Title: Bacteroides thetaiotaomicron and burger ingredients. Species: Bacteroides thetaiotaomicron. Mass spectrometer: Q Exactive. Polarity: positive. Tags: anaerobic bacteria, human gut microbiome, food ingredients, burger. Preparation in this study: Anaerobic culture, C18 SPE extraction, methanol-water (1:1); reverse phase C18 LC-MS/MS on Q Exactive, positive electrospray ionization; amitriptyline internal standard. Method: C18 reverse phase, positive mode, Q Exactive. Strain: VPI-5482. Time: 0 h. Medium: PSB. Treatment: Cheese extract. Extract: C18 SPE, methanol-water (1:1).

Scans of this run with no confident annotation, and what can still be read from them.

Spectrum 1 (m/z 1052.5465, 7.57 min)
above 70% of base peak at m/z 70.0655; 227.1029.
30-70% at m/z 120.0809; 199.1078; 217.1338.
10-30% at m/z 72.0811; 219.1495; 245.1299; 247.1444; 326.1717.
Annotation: [M+H]+ of C55H73N9O12; a weak lead is CC(NC(=O)C(NC(=O)C(N)Cc1ccccc1)C(C)C)C(=O)N1CCCC1C(=O)NC(Cc1ccccc1)C(=O)N1CCCC1C(=O)NC(CCC(=O)O)C(=O)NC(C(=O)NC(Cc1ccccc1)C(=O)O)C(C)C or something close to it. Likely class: Carboxylic acids and derivatives. Estimated probability 0.64.
Ranked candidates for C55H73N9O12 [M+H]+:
- CC(NC(=O)C(NC(=O)C(N)Cc1ccccc1)C(C)C)C(=O)N1CCCC1C(=O)NC(Cc1ccccc1)C(=O)N1CCCC1C(=O)NC(CCC(=O)O)C(=O)NC(C(=O)NC(Cc1ccccc1)C(=O)O)C(C)C (64%)
- none of these (36%)
Assigned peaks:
- 70.0655: C4H8N+
- 72.0811: C4H10N+
- 120.0809: C8H10N+
- 199.1078: C9H15N2O3+
- 217.1338: C13H17N2O+
- 219.1495: C13H19N2O+
- 227.1029: C10H15N2O4+
- 245.1299: C14H17N2O2+
- 247.1444: C14H19N2O2+

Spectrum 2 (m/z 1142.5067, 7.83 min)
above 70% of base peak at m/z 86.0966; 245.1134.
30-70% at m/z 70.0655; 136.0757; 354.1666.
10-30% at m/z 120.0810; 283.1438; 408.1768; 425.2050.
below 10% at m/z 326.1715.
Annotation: By mass alone: 136.0757 C8H10NO+, 120.0810 C8H10N+, 86.0966 C5H12N+, 70.0655 C4H8N+.

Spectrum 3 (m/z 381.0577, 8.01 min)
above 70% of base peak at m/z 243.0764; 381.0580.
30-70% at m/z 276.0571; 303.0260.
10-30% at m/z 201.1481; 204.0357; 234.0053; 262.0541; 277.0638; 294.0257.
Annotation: Ion C16H17N2O5S2+, likely [M+H]+ of C16H16N2O5S2; structure open. Estimated probability 0.76.
Assigned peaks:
- 204.0357: C10H8N2OS+•
- 234.0053: C11H8NOS2+ (C5H9NO4 lost)
- 243.0764: C13H11N2O3+ (C3H6O2S2 lost)
- 262.0541: C13H12NO3S+ (C3H5NO2S lost)
- 276.0571: C13H12N2O3S+•
- 277.0638: C13H13N2O3S+ (C3H4O2S lost)
- 294.0257: C13H12NO3S2+ (C3H5NO2 lost)
- 303.0260: C14H11N2O2S2+ (C2H6O3 lost)
- 381.0580: precursor

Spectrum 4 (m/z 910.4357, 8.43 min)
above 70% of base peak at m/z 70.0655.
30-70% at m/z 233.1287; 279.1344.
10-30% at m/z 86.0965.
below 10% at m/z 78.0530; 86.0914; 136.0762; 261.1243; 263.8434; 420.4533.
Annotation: By mass alone: 86.0965 C5H12N+, 70.0655 C4H8N+.

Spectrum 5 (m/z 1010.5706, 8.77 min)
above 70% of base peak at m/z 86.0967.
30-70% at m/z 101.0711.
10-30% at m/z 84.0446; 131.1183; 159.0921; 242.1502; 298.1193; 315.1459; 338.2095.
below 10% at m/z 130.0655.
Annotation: Ion formula probably C49H76N11O12+. Estimated probability 0.77.
Assigned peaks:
- 84.0446: C4H6NO+
- 86.0967: C5H12N+
- 101.0711: C4H9N2O+
- 130.0655: C9H8N+
- 131.1183: C6H15N2O+
- 159.0921: C10H11N2+
- 242.1502: C11H20N3O3+
- 298.1193: C16H16N3O3+
- 315.1459: C16H19N4O3+

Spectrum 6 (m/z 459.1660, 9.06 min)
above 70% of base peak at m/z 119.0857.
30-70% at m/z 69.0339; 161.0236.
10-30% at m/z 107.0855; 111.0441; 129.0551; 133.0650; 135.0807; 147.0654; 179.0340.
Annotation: Ion formula probably C24H27O9+. Estimated probability 0.59.
Assigned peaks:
- 69.0339: C4H5O+
- 107.0855: C8H11+
- 111.0441: C6H7O2+
- 119.0857: C9H11+
- 129.0551: C6H9O3+
- 133.0650: C9H9O+
- 135.0807: C9H11O+
- 147.0654: C6H11O4+
- 161.0236: C9H5O3+
- 179.0340: C9H7O4+

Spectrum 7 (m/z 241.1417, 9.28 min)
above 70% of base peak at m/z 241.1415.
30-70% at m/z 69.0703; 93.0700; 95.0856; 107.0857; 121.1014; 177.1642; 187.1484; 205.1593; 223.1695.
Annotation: Likely the lipid MG 8:0 (C11H22O4, [M+Na]+). Another ion of the same compound would help confirm this. Estimated probability 0.74.
Assigned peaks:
- 69.0703: C5H9+ (C6H13NaO4 lost)
- 93.0700: C7H9+ (C4H13NaO4 lost)
- 95.0856: C7H11+ (C4H11NaO4 lost)
- 107.0857: C8H11+ (C3H11NaO4 lost)
- 121.1014: C9H13+ (C2H9NaO4 lost)
- 241.1415: precursor

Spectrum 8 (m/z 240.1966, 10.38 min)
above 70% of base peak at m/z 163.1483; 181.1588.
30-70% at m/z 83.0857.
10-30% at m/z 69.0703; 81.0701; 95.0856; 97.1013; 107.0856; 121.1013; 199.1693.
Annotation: Ion formula probably C14H26NO2+. Estimated probability 0.67.
Assigned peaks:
- 69.0703: C5H9+ (C9H17NO2 lost)
- 81.0701: C6H9+ (C8H17NO2 lost)
- 83.0857: C6H11+ (C8H15NO2 lost)
- 95.0856: C7H11+ (C7H15NO2 lost)
- 97.1013: C7H13+ (C7H13NO2 lost)
- 107.0856: C8H11+ (C6H15NO2 lost)
- 121.1013: C9H13+ (C5H13NO2 lost)
- 163.1483: C12H19+ (C2H7NO2 lost)
- 181.1588: C12H21O+ (C2H5NO lost)
- 199.1693: C12H23O2+ (C2H3N lost)

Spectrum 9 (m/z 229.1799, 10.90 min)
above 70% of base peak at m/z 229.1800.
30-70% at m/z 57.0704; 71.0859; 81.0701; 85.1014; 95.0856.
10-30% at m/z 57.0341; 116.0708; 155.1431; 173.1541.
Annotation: By mass alone: 173.1541 C10H21O2+, 155.1431 C10H19O+, 95.0856 C7H11+, 85.1014 C6H13+, 81.0701 C6H9+, 71.0859 C5H11+, 57.0704 C4H9+, 57.0341 C3H5O+.

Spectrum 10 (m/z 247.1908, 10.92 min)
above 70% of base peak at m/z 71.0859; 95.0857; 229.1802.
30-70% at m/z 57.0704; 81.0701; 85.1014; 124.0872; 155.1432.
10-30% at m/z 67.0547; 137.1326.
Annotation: Likely the lipid MG 10:0 (C13H26O4, [M+H]+). Estimated probability 0.85.
Assigned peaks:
- 57.0704: C4H9+ (C9H18O4 lost)
- 67.0547: C5H7+ (C8H20O4 lost)
- 71.0859: C5H11+ (C8H16O4 lost)
- 81.0701: C6H9+ (C7H18O4 lost)
- 85.1014: C6H13+ (C7H14O4 lost)
- 95.0857: C7H11+ (C6H16O4 lost)
- 137.1326: C10H17+ (C3H10O4 lost)
- 155.1432: C10H19O+ (C3H8O3 lost)
- 229.1802: C13H25O3+ (H2O lost)

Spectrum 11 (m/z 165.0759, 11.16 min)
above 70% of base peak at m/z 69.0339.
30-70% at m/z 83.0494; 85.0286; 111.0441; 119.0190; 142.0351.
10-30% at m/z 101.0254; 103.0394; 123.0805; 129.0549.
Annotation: Ion C6H13O5+, likely [M+H]+ of C6H12O5; structure open. Estimated probability 0.72.
Ranked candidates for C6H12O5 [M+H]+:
- 2-[(1R)-1,2-dihydroxyethyl]oxolane-3,4-diol, OCC(O)C1OCC(O)C1O (11%)
- Arabino-2-deoxyhexose, OCC1OC(O)CC(O)C1O (10%)
- 2-deoxyglucose, O=CCC(O)C(O)C(O)CO (7%)
- 2-(hydroxymethyl)oxane-2,4,5-triol, OCC1(O)CC(O)C(O)CO1 (6%)
- 1,5-anhydro-glucitol, OCC1OCC(O)C(O)C1O (5%)
- none of these (61%)
Assigned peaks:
- 69.0339: C4H5O+ (C2H8O4 lost)
- 83.0494: C5H7O+ (CH6O4 lost)
- 85.0286: C4H5O2+ (C2H8O3 lost)
- 103.0394: C4H7O3+ (C2H6O2 lost)
- 111.0441: C6H7O2+ (3 H2O lost)
- 129.0549: C6H9O3+ (2 H2O lost)

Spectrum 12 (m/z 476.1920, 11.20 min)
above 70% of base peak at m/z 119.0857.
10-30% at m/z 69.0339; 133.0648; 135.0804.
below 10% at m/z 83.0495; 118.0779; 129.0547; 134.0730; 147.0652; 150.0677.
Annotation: Formula candidates: C24H30NO9+ 0.89. The first would be C24H26O9 as [M+NH4]+. Assuming C24H30NO9+: fragments: 147.0652 C6H11O4+, 135.0804 C9H11O+, 133.0648 C9H9O+, 129.0547 C6H9O3+, 119.0857 C9H11+, 83.0495 C5H7O+, 69.0339 C4H5O+.

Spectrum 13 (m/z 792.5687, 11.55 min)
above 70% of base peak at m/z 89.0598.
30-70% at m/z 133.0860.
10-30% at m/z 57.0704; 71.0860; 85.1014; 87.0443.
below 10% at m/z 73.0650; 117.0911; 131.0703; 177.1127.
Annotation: Likely CCCCCCCCCCOCCOCCOCCOCCOCCOCCOCCOCCOCCOCCOCCOCCOCCOCCO or a close isomer (C38H78O15, [M+NH4]+). Likely class: Organooxygen compounds. Estimated probability 0.71.
Ranked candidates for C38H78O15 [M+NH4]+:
- CCCCCCCCCCOCCOCCOCCOCCOCCOCCOCCOCCOCCOCCOCCOCCOCCOCCO (71%)
- none of these (29%)
Assigned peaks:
- 57.0704: C4H9+
- 71.0860: C5H11+
- 73.0650: C4H9O+
- 85.1014: C6H13+
- 87.0443: C4H7O2+
- 89.0598: C4H9O2+
- 117.0911: C6H13O2+
- 133.0860: C6H13O3+
- 177.1127: C8H17O4+

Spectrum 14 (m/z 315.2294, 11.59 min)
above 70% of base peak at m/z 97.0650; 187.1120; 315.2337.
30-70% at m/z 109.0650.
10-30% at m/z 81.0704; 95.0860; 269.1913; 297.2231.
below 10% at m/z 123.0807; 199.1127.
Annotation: By mass alone: 123.0807 C8H11O+, 109.0650 C7H9O+, 97.0650 C6H9O+, 95.0860 C7H11+, 81.0704 C6H9+.

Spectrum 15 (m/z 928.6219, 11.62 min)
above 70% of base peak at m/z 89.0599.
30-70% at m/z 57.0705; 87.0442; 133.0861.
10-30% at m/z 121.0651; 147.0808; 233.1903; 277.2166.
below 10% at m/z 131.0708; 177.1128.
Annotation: [M+NH4]+ of C46H86O17; a weak lead is CC(C)(C)CC(C)(C)c1ccc(OCCOCCOCCOCCOCCOCCOCCOCCOCCOCCOCCOCCOCCOCCOCCOCCO)cc1 or something close to it. Estimated probability 0.51.
Ranked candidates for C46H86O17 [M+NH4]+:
- CC(C)(C)CC(C)(C)c1ccc(OCCOCCOCCOCCOCCOCCOCCOCCOCCOCCOCCOCCOCCOCCOCCOCCO)cc1 (35%)
- CCCCCCCCc1ccc(OCCOCCOCCOCCOCCOCCOCCOCCOCCOCCOCCOCCOCCOCCOCCOCCO)cc1 (25%)
- none of these (40%)
Assigned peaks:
- 57.0705: C4H9+
- 87.0442: C4H7O2+
- 89.0599: C4H9O2+
- 121.0651: C8H9O+
- 131.0708: C6H11O3+
- 133.0861: C6H13O3+
- 147.0808: C10H11O+
- 177.1128: C8H17O4+
- 233.1903: C16H25O+
- 277.2166: C18H29O2+

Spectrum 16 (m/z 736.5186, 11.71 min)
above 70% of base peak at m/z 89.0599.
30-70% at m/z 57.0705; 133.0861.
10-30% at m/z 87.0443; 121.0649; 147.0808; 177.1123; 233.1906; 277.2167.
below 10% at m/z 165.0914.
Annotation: Ion formula probably C38H74NO12+. Estimated probability 0.57.
Ranked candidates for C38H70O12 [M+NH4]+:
- CCOCCOCCOCCOCCOCCOCCOCCOCCOCCOCCOCCOc1ccc(C(C)(C)CC(C)(C)C)cc1 (in silico) (17%)
- none of these (83%)
Assigned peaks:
- 57.0705: C4H9+
- 87.0443: C4H7O2+
- 89.0599: C4H9O2+
- 121.0649: C8H9O+
- 133.0861: C6H13O3+
- 147.0808: C10H11O+
- 165.0914: C10H13O2+
- 177.1123: C8H17O4+
- 233.1906: C16H25O+
- 277.2167: C18H29O2+

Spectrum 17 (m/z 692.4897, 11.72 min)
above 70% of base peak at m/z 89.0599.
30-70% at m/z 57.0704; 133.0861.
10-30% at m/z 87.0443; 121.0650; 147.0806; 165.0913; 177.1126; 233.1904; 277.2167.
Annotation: By mass alone: 133.0861 C6H13O3+, 121.0650 C8H9O+, 89.0599 C4H9O2+, 87.0443 C4H7O2+, 57.0704 C4H9+.

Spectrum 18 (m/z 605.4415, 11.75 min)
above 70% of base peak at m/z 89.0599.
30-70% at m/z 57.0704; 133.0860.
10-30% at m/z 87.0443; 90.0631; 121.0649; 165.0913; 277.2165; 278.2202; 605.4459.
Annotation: Ion formula probably C36H61O7+. Estimated probability 0.55.
Assigned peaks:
- 57.0704: C4H9+
- 87.0443: C4H7O2+
- 121.0649: C8H9O+
- 165.0913: C10H13O2+
- 277.2165: C18H29O2+
- 605.4459: precursor

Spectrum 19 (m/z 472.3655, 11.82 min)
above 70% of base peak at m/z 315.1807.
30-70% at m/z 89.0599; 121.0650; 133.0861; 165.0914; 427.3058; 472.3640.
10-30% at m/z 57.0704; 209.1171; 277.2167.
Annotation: Ion formula probably C26H50NO6+. Estimated probability 0.59.
Ranked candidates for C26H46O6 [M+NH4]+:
- CCOCCOCCOCCOCCOCCOc1ccc(C(C)(C)CC(C)(C)C)cc1 (39%)
- none of these (61%)
Assigned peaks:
- 57.0704: C4H9+
- 121.0650: C8H9O+
- 165.0914: C10H13O2+
- 209.1171: C12H17O3+
- 315.1807: C16H27O6+ (C10H23N lost)
- 427.3058: C24H43O6+ (C2H7N lost)
- 472.3640: precursor

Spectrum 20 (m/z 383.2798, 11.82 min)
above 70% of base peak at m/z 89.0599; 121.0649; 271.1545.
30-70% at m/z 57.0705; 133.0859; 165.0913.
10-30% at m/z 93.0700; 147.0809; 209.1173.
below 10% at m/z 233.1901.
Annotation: Likely Triton X-45(n=4), CC(C)(C)CC(C)(C)c1ccc(OCCOCCOCCOCCO)cc1 (C22H38O5, [M+H]+). Likely class: Benzene and substituted derivatives. Estimated probability 0.77.
Ranked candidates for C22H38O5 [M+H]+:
- Triton X-45(n=4), CC(C)(C)CC(C)(C)c1ccc(OCCOCCOCCOCCO)cc1 (77%)
- none of these (23%)
Assigned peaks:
- 57.0705: C4H9+ (piece *C(C)(C)C)
- 93.0700: C7H9+
- 121.0649: C8H9O+
- 147.0809: C10H11O+
- 165.0913: C10H13O2+
- 209.1173: C12H17O3+ (C10H22O2 lost)
- 233.1901: C16H25O+ (piece *CCOc1ccc(C(C)(C)CC(C)(C)C)cc1)
- 271.1545: C14H23O5+ (piece *c1ccc(OCCOCCOCCOCCO)cc1)

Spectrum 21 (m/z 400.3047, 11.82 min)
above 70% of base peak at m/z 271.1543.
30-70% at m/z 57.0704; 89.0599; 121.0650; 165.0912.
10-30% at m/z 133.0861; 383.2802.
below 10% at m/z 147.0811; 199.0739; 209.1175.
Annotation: Likely Triton X-45(n=4), CC(C)(C)CC(C)(C)c1ccc(OCCOCCOCCOCCO)cc1 (C22H38O5, [M+NH4]+). Likely class: Benzene and substituted derivatives. Estimated probability 0.80.
Ranked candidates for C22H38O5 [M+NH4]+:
- Triton X-45(n=4), CC(C)(C)CC(C)(C)c1ccc(OCCOCCOCCOCCO)cc1 (80%)
- none of these (20%)
Assigned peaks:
- 57.0704: C4H9+ (piece *C(C)(C)C)
- 121.0650: C8H9O+
- 147.0811: C10H11O+
- 165.0912: C10H13O2+
- 209.1175: C12H17O3+ (C10H25NO2 lost)
- 271.1543: C14H23O5+ (piece *c1ccc(OCCOCCOCCOCCO)cc1)
- 383.2802: C22H39O5+ (NH3 lost)

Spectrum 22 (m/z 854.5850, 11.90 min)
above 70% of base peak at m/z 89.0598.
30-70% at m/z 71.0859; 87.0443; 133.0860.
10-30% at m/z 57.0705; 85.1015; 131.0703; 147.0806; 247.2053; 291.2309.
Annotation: [M+NH4]+ of C43H80O15; a weak lead is CCCCCCCCCc1ccc(OCCOCCOCCOCCOCCOCCOCCOCCOCCOCCOCCOCCOCCOCCO)cc1 or something close to it. Estimated probability 0.52.
Ranked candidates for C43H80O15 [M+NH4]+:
- CCCCCCCCCc1ccc(OCCOCCOCCOCCOCCOCCOCCOCCOCCOCCOCCOCCOCCOCCO)cc1 (33%)
- CCC(C)CCC(CC)c1ccc(OCCOCCOCCOCCOCCOCCOCCOCCOCCOCCOCCOCCOCCOCCO)cc1 (6%)
- CCCCCCC(C)(C)c1ccc(OCCOCCOCCOCCOCCOCCOCCOCCOCCOCCOCCOCCOCCOCCO)cc1 (4%)
- none of these (57%)
Assigned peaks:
- 57.0705: C4H9+
- 71.0859: C5H11+
- 85.1015: C6H13+
- 87.0443: C4H7O2+
- 89.0598: C4H9O2+
- 131.0703: C6H11O3+
- 133.0860: C6H13O3+
- 147.0806: C10H11O+
- 247.2053: C17H27O+

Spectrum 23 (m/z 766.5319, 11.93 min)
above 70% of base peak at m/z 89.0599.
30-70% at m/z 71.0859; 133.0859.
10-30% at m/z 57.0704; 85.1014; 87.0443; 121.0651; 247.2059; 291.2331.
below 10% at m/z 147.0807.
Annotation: [M+NH4]+ of C39H72O13; a weak lead is CCCCCCCCCc1ccc(OCCOCCOCCOCCOCCOCCOCCOCCOCCOCCOCCOCCO)cc1 or something close to it. Likely class: Phenol ethers. Estimated probability 0.53.
Ranked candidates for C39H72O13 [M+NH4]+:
- CCCCCCCCCc1ccc(OCCOCCOCCOCCOCCOCCOCCOCCOCCOCCOCCOCCO)cc1 (34%)
- CCCCCCC(C)(C)c1ccc(OCCOCCOCCOCCOCCOCCOCCOCCOCCOCCOCCOCCO)cc1 (10%)
- CCC(C)CCC(CC)c1ccc(OCCOCCOCCOCCOCCOCCOCCOCCOCCOCCOCCOCCO)cc1 (6%)
- CCCCC(CCCC)c1ccc(OCCOCCOCCOCCOCCOCCOCCOCCOCCOCCOCCOCCO)cc1 (3%)
- none of these (47%)
Assigned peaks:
- 57.0704: C4H9+
- 71.0859: C5H11+
- 85.1014: C6H13+
- 87.0443: C4H7O2+
- 89.0599: C4H9O2+
- 121.0651: C8H9O+
- 133.0859: C6H13O3+
- 147.0807: C10H11O+
- 247.2059: C17H27O+
- 291.2331: C19H31O2+

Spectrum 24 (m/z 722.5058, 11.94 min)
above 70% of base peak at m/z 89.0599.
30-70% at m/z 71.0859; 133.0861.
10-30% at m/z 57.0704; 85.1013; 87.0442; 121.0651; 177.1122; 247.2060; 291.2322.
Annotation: [M+NH4]+ of C37H68O12; a weak lead is CCCCCCCCCc1ccc(OCCOCCOCCOCCOCCOCCOCCOCCOCCOCCOCCO)cc1 or something close to it. Likely class: Phenol ethers. Estimated probability 0.53.
Ranked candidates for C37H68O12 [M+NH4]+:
- CCCCCCCCCc1ccc(OCCOCCOCCOCCOCCOCCOCCOCCOCCOCCOCCO)cc1 (37%)
- CCCCCCC(C)(C)c1ccc(OCCOCCOCCOCCOCCOCCOCCOCCOCCOCCOCCO)cc1 (11%)
- CCC(C)CCC(CC)c1ccc(OCCOCCOCCOCCOCCOCCOCCOCCOCCOCCOCCO)cc1 (6%)
- none of these (46%)
Assigned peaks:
- 57.0704: C4H9+
- 71.0859: C5H11+
- 85.1013: C6H13+
- 87.0442: C4H7O2+
- 89.0599: C4H9O2+
- 121.0651: C8H9O+
- 133.0861: C6H13O3+
- 177.1122: C8H17O4+
- 247.2060: C17H27O+
- 291.2322: C19H31O2+

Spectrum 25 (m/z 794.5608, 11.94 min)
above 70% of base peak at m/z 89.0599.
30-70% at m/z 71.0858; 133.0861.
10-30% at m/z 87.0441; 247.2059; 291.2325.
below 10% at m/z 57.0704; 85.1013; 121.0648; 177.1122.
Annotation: Ion formula probably C39H81NNaO13+. Another ion of the same compound would help confirm this. Estimated probability 0.78.
Assigned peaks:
- 57.0704: C4H9+
- 71.0858: C5H11+
- 85.1013: C6H13+
- 87.0441: C4H7O2+
- 89.0599: C4H9O2+
- 121.0648: C8H9O+
- 133.0861: C6H13O3+
- 177.1122: C8H17O4+
- 247.2059: C17H27O+
- 291.2325: C19H31O2+

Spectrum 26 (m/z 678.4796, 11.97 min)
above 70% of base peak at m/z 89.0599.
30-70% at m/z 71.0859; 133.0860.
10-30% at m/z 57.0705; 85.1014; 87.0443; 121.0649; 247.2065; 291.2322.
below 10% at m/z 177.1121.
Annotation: [M+NH4]+ of C35H64O11; a weak lead is CCCCCCCCCc1ccc(OCCOCCOCCOCCOCCOCCOCCOCCOCCOCCO)cc1 or something close to it. Estimated probability 0.52.
Ranked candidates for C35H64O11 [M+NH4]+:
- CCCCCCCCCc1ccc(OCCOCCOCCOCCOCCOCCOCCOCCOCCOCCO)cc1 (17%)
- CCCCCCC(C)(C)c1ccc(OCCOCCOCCOCCOCCOCCOCCOCCOCCOCCO)cc1 (14%)
- CC(C)CC(C)CC(C)c1ccc(OCCOCCOCCOCCOCCOCCOCCOCCOCCOCCO)cc1 (6%)
- none of these (63%)
Assigned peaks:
- 57.0705: C4H9+
- 71.0859: C5H11+
- 85.1014: C6H13+
- 87.0443: C4H7O2+
- 89.0599: C4H9O2+
- 121.0649: C8H9O+
- 133.0860: C6H13O3+
- 177.1121: C8H17O4+
- 247.2065: C17H27O+
- 291.2322: C19H31O2+

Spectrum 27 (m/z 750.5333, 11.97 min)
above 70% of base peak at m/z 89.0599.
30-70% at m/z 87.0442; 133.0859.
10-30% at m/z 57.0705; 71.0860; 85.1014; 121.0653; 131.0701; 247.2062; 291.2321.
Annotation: Ion formula probably C39H76NO12+. Estimated probability 0.64.
Ranked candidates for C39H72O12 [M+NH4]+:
- CCCCCCCCCc1ccc(OCCOCCOCCOCCOCCOCCOCCOCCOCCOCCOCCOCC)cc1 (13%)
- none of these (87%)
Assigned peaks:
- 57.0705: C4H9+
- 71.0860: C5H11+
- 85.1014: C6H13+
- 87.0442: C4H7O2+
- 89.0599: C4H9O2+
- 121.0653: C8H9O+
- 131.0701: C6H11O3+
- 133.0859: C6H13O3+
- 247.2062: C17H27O+
- 291.2321: C19H31O2+

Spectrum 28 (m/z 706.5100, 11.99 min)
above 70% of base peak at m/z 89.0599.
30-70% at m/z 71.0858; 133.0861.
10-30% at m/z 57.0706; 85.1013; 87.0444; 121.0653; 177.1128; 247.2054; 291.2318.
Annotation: [M+NH4]+ of C37H68O11; a weak lead is CCCCCCCCCc1ccc(OCCOCCOCCOCCOCCOCCOCCOCCOCCOCCOCC)cc1 or something close to it. Estimated probability 0.52.
Ranked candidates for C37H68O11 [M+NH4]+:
- CCCCCCCCCc1ccc(OCCOCCOCCOCCOCCOCCOCCOCCOCCOCCOCC)cc1 (23%)
- CCCCCCCCCCCc1ccc(OCCOCCOCCOCCOCCOCCOCCOCCOCCOCCO)cc1 (in silico) (4%)
- none of these (73%)
Assigned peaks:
- 57.0706: C4H9+
- 71.0858: C5H11+
- 85.1013: C6H13+
- 87.0444: C4H7O2+
- 121.0653: C8H9O+
- 247.2054: C17H27O+
- 291.2318: C19H31O2+

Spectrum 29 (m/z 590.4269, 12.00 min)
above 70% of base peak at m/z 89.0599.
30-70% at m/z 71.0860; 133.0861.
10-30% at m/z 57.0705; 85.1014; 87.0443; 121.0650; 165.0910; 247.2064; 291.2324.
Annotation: [M+NH4]+ of C31H56O9; a weak lead is CCCCCCCCCc1ccc(OCCOCCOCCOCCOCCOCCOCCOCCO)cc1 or something close to it. Estimated probability 0.52.
Ranked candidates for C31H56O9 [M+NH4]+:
- CCCCCCCCCc1ccc(OCCOCCOCCOCCOCCOCCOCCOCCO)cc1 (30%)
- CCCCCCC(C)(C)c1ccc(OCCOCCOCCOCCOCCOCCOCCOCCO)cc1 (20%)
- none of these (50%)
Assigned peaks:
- 57.0705: C4H9+
- 71.0860: C5H11+
- 85.1014: C6H13+
- 87.0443: C4H7O2+
- 121.0650: C8H9O+
- 165.0910: C10H13O2+
- 247.2064: C17H27O+
- 291.2324: C19H31O2+

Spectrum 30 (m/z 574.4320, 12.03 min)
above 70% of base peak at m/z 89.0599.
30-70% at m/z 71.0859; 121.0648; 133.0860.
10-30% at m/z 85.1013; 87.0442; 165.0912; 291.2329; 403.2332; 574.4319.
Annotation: [M+NH4]+ of C31H56O8; a weak lead is CCCCCCCCCc1ccc(OCCOCCOCCOCCOCCOCCOCCOCC)cc1 or something close to it. Estimated probability 0.51.
Assigned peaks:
- 71.0859: C5H11+
- 85.1013: C6H13+
- 87.0442: C4H7O2+
- 121.0648: C8H9O+
- 165.0912: C10H13O2+
- 291.2329: C19H31O2+
- 403.2332: C20H35O8+ (C11H25N lost)
- 574.4319: precursor

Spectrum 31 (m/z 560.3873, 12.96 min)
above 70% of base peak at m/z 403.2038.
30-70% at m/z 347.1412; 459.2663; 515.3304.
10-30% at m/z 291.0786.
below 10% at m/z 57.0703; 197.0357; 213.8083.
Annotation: Formula candidates: C33H55NO4P+ 0.32. Mass differences fit C2H7N to 515.3304. By mass alone: 57.0703 C4H9+.
